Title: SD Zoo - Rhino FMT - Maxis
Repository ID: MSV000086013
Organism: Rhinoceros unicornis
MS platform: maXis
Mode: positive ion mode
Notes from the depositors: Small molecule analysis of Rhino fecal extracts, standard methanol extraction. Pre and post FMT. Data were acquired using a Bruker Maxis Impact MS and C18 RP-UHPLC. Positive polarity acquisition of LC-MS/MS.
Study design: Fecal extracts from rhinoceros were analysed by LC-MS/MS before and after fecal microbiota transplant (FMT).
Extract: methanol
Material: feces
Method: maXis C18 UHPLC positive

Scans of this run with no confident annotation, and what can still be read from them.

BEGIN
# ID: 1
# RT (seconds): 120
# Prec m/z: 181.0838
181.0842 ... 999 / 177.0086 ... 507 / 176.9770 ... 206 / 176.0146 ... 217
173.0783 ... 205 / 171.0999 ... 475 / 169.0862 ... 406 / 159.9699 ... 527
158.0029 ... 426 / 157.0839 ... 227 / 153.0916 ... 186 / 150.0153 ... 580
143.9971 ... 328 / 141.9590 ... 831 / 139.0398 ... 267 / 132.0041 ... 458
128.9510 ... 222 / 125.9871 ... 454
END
Unassigned.

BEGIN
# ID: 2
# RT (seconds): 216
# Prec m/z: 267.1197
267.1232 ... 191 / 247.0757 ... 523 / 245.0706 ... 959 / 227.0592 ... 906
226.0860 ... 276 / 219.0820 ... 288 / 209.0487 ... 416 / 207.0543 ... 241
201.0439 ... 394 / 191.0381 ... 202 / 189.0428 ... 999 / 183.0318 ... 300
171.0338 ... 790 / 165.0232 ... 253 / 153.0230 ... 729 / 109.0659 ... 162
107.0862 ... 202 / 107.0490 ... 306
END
Fragments with one fitting formula: 109.0659 C7H9O+, 107.0862 C8H11+.

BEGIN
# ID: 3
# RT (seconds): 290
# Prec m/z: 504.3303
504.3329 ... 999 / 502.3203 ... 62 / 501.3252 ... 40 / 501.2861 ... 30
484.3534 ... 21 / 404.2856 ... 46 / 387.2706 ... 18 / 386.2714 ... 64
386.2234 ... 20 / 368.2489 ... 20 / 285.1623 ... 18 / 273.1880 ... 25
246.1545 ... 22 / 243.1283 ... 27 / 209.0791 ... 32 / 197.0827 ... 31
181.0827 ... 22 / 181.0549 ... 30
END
Ion formula probably C27H47NNaO6+.

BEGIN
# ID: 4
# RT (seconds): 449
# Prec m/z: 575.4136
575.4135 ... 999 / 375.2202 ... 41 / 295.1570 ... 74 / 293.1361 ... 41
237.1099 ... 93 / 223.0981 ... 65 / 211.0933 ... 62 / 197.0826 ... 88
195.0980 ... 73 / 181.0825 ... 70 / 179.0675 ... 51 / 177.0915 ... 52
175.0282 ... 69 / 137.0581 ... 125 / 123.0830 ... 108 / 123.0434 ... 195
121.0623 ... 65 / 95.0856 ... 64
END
Fragments with one fitting formula: 95.0856 C7H11+.
